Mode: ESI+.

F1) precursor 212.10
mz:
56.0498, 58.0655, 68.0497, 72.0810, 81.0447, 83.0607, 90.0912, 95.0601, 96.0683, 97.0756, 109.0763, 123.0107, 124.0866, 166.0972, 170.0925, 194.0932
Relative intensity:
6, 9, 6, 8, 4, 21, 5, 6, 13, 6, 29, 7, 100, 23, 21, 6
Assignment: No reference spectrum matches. No confident formula. Small ions: 170.0925 C7H12N3O2+, 97.0756 C5H9N2+, 90.0912 C4H12NO+, 83.0607 C4H7N2+, 72.0810 C4H10N+, 68.0497 C4H6N+, 58.0655 C3H8N+, 56.0498 C3H6N+. RT = 5.6 min

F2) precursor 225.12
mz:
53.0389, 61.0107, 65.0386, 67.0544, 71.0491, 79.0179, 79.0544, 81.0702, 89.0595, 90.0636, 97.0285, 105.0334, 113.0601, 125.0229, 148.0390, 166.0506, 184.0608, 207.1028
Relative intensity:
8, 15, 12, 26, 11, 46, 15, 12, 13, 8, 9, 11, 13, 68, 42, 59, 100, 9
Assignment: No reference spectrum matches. No confident formula. Small ions: 113.0601 C6H9O2+, 89.0595 C4H9O2+, 81.0702 C6H9+, 71.0491 C4H7O+, 67.0544 C5H7+, 53.0389 C4H5+. RT = 5.7 min

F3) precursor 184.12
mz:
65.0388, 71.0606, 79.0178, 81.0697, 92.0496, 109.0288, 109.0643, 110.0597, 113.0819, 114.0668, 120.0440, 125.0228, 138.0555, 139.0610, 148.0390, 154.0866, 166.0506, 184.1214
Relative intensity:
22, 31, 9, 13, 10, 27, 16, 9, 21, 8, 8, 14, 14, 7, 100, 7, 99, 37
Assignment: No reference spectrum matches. No confident formula. Small ions: 154.0866 C8H12NO2+, 139.0610 C5H7N4O+, 113.0819 C4H9N4+, 110.0597 C6H8NO+, 71.0606 C3H7N2+. RT = 5.6 min

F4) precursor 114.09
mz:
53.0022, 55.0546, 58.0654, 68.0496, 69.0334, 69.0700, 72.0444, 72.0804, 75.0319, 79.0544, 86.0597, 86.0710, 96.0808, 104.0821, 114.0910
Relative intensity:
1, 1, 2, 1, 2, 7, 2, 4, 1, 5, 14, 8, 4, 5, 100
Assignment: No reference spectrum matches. No confident formula. Small ions: 96.0808 C6H10N+, 86.0710 C3H8N3+, 86.0597 C4H8NO+, 72.0804 C4H10N+, 72.0444 C3H6NO+, 69.0700 C5H9+, 69.0334 C4H5O+, 58.0654 C3H8N+. RT = 5.6 min

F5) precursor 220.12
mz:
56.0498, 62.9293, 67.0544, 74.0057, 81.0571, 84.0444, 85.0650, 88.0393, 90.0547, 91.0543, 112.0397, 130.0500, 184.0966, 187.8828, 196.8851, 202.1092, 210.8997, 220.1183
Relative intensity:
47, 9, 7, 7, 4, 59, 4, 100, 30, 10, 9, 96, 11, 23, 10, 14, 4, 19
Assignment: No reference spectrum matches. No confident formula. Small ions: 130.0500 C5H8NO3+, 84.0444 C4H6NO+, 67.0544 C5H7+, 56.0498 C3H6N+. RT = 5.7 min

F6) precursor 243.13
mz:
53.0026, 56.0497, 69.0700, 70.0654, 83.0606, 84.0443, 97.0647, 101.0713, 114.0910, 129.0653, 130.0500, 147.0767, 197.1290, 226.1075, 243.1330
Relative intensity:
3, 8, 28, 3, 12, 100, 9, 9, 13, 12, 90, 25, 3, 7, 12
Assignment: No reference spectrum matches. No confident formula. Small ions: 147.0767 C5H11N2O3+, 114.0910 C6H12NO+, 101.0713 C4H9N2O+, 69.0700 C5H9+, 56.0497 C3H6N+. RT = 5.6 min

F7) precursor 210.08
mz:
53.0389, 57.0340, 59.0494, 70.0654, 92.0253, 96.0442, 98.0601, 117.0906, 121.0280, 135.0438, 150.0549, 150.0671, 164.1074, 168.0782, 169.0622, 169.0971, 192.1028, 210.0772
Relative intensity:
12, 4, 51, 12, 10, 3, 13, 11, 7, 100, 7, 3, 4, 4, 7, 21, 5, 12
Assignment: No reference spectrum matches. No confident formula. Small ions: 117.0906 C6H13O2+, 70.0654 C4H8N+, 59.0494 C3H7O+, 53.0389 C4H5+. RT = 5.7 min

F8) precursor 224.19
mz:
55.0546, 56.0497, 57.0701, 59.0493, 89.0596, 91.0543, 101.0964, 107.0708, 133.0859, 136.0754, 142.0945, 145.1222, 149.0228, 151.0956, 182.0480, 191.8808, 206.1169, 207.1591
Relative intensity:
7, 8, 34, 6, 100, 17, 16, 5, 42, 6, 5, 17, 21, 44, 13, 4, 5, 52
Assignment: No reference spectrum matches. No confident formula. RT = 5.6 min

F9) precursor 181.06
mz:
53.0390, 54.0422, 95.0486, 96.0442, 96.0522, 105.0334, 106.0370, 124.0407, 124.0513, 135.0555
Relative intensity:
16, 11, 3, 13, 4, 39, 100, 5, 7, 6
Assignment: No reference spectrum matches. No confident formula. Small ions: 96.0442 C5H6NO+, 53.0390 C4H5+. RT = 5.6 min

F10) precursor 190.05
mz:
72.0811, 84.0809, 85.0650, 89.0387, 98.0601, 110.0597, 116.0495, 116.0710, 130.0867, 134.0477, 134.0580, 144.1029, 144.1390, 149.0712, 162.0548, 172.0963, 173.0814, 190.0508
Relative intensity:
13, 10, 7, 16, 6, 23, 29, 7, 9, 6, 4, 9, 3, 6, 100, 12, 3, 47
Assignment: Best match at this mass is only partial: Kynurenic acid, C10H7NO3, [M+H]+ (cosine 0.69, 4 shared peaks). No confident formula. Small ions: 116.0710 C5H10NO2+, 116.0495 C8H6N+, 110.0597 C6H8NO+, 89.0387 C7H5+. RT = 5.6 min

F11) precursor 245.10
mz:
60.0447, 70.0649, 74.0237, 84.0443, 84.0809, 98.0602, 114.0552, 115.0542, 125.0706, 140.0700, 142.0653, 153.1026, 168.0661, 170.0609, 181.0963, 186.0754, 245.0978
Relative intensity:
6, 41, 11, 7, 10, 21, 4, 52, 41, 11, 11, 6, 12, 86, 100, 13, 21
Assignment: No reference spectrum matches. No confident formula. Small ions: 125.0706 C6H9N2O+, 115.0542 C9H7+, 98.0602 C5H8NO+, 84.0809 C5H10N+, 84.0443 C4H6NO+, 74.0237 C2H4NO2+, 70.0649 C4H8N+, 60.0447 C2H6NO+. RT = 5.6 min

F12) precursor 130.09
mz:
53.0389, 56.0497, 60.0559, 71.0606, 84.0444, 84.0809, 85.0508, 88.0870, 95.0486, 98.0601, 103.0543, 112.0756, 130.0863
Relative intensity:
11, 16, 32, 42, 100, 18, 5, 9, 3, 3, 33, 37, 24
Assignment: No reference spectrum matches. No confident formula. RT = 5.7 min

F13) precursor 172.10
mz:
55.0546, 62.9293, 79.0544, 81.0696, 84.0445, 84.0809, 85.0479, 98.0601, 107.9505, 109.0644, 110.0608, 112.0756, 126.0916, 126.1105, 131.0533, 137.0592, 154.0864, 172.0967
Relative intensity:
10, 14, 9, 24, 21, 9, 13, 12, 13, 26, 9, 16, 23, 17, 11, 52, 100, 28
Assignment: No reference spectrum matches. No confident formula. RT = 5.7 min

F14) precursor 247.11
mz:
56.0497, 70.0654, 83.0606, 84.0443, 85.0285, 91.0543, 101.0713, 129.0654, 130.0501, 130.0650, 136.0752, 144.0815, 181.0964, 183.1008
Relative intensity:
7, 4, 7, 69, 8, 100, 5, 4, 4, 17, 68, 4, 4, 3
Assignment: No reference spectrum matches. No confident formula. Small ions: 91.0543 C7H7+, 85.0285 C4H5O2+, 84.0443 C4H6NO+, 83.0606 C4H7N2+, 56.0497 C3H6N+. RT = 5.6 min

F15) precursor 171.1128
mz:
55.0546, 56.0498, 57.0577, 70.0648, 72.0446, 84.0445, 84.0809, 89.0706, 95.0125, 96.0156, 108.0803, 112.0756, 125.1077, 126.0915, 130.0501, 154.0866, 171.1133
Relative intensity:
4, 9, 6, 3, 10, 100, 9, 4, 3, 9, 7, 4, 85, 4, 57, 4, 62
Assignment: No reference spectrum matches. No confident formula. Small ions: 125.1077 C7H13N2+, 108.0803 C7H10N+, 84.0809 C5H10N+, 84.0445 C4H6NO+, 72.0446 C3H6NO+, 56.0498 C3H6N+. RT = 5.6 min

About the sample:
Source: Homo sapiens
Mass spectrometer: Q Exactive
Extract: chloroform/methanol/water (1:3:1)
Clinical group: resistant hypertension patients
Material: urine
Method: pHILIC, Q Exactive, positive mode MS/MS
Smoking: ExSmoker
Study: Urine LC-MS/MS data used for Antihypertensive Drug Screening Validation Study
